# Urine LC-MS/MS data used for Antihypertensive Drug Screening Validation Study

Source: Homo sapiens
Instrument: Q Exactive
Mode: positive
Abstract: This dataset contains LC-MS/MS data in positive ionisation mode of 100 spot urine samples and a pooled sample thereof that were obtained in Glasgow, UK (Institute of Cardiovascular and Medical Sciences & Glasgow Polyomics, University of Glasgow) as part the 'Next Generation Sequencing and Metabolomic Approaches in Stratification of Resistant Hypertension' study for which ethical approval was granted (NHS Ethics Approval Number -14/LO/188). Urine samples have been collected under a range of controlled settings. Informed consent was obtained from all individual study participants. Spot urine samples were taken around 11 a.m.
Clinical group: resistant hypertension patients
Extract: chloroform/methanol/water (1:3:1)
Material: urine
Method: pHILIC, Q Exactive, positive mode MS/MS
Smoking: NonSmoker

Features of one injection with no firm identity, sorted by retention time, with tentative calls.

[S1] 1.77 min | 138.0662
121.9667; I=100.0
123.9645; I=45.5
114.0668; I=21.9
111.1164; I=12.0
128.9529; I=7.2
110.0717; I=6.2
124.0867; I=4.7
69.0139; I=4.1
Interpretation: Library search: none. Formula: undetermined. By mass alone: 110.0717 C5H8N3+.

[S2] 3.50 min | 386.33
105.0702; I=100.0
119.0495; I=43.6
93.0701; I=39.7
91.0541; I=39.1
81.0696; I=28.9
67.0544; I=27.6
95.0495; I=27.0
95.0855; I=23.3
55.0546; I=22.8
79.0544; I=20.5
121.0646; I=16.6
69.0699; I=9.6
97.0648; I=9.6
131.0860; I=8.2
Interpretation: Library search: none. Formula: undetermined. By mass alone: 131.0860 C10H11+, 121.0646 C8H9O+, 105.0702 C8H9+, 97.0648 C6H9O+, 95.0855 C7H11+, 95.0495 C6H7O+, 93.0701 C7H9+, 91.0541 C7H7+, 81.0696 C6H9+, 79.0544 C6H7+, 69.0699 C5H9+, 67.0544 C5H7+, 55.0546 C4H7+. Commonly read as 91.0541 (benzyl or tropylium), though other structures fit.

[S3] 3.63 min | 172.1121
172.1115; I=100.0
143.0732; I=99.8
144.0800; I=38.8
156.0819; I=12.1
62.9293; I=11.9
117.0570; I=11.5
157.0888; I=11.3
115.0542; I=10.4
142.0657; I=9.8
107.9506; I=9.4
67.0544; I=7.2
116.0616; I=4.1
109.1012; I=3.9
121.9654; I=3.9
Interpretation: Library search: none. Formula: undetermined. By mass alone: 142.0657 C10H8N+, 115.0542 C9H7+, 67.0544 C5H7+.

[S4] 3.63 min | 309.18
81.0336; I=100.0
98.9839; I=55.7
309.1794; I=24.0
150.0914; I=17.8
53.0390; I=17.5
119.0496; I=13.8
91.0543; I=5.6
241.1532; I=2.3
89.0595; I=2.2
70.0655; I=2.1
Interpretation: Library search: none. Formula: undetermined. By mass alone: 150.0914 C9H12NO+, 91.0543 C7H7+, 81.0336 C5H5O+, 53.0390 C4H5+.

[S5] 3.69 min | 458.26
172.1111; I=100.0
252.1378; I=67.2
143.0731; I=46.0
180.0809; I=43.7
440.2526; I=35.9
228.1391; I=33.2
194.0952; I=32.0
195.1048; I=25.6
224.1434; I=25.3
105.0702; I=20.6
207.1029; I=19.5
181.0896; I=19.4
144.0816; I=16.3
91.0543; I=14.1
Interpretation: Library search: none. Formula: undetermined. By mass alone: 105.0702 C8H9+, 91.0543 C7H7+.

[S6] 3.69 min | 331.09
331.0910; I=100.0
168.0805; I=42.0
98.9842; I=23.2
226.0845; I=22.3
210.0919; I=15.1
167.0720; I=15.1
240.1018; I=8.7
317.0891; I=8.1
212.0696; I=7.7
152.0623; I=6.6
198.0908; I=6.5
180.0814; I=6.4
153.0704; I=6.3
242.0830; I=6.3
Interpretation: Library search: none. Formula: undetermined. By mass alone: 153.0704 C12H9+.

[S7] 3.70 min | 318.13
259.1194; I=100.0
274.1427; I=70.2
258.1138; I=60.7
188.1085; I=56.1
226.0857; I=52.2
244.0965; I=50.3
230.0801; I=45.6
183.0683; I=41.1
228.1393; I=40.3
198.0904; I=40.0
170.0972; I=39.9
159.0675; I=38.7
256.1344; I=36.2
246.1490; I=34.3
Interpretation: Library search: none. Formula: undetermined.

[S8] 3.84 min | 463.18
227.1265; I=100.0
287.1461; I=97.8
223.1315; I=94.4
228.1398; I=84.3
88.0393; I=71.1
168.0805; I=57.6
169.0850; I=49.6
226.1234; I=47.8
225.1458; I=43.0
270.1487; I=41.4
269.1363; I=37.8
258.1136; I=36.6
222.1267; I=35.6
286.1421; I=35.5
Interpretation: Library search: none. Formula: undetermined. By mass alone: 88.0393 C3H6NO2+.

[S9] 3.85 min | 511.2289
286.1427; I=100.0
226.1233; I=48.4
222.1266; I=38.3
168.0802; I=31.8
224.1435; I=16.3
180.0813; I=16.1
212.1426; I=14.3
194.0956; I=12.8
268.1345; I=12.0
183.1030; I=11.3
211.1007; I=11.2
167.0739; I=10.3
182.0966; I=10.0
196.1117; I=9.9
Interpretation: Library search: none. Formula: undetermined.

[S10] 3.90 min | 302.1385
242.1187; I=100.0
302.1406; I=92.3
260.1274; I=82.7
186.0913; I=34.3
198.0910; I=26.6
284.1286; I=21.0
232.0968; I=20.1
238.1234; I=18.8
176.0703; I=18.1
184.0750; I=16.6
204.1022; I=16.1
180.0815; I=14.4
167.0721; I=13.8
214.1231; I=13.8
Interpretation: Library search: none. Formula: undetermined.

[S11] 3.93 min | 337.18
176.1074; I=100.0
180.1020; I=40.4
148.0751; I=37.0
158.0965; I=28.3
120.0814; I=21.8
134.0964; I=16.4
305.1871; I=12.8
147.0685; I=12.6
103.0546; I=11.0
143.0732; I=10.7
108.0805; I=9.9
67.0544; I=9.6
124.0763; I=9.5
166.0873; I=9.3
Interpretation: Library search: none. Formula: undetermined. By mass alone: 158.0965 C11H12N+, 134.0964 C9H12N+, 108.0805 C7H10N+, 103.0546 C8H7+, 67.0544 C5H7+.

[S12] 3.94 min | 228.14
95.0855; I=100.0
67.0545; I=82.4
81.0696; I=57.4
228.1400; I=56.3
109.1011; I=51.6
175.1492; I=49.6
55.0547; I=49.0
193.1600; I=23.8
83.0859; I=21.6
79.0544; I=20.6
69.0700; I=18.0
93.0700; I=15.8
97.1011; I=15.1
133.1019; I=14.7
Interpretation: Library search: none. Formula: undetermined. By mass alone: 109.1011 C8H13+, 97.1011 C7H13+, 95.0855 C7H11+, 93.0700 C7H9+, 83.0859 C6H11+, 81.0696 C6H9+, 79.0544 C6H7+, 69.0700 C5H9+, 67.0545 C5H7+, 55.0547 C4H7+.

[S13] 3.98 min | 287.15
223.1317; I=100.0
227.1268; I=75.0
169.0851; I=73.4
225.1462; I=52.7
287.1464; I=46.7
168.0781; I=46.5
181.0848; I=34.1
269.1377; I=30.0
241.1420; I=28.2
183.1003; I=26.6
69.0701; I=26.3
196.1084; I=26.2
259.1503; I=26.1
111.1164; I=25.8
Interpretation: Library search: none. Formula: undetermined. By mass alone: 111.1164 C8H15+, 69.0701 C5H9+.

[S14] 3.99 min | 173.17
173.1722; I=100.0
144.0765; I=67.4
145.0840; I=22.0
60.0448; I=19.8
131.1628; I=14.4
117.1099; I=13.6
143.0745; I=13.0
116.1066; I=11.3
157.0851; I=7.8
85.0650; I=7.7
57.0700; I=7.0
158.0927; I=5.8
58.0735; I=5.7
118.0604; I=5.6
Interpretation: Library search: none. Formula: undetermined.

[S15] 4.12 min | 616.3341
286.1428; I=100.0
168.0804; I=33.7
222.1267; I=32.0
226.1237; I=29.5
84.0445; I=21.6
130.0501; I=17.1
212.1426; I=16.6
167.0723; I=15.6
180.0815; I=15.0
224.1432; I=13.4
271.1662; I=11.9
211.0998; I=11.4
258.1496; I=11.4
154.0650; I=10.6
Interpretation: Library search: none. Formula: undetermined. By mass alone: 130.0501 C5H8NO3+, 84.0445 C4H6NO+. Commonly read as 84.0445 (glutamate or glutamine fragment), though other structures fit.
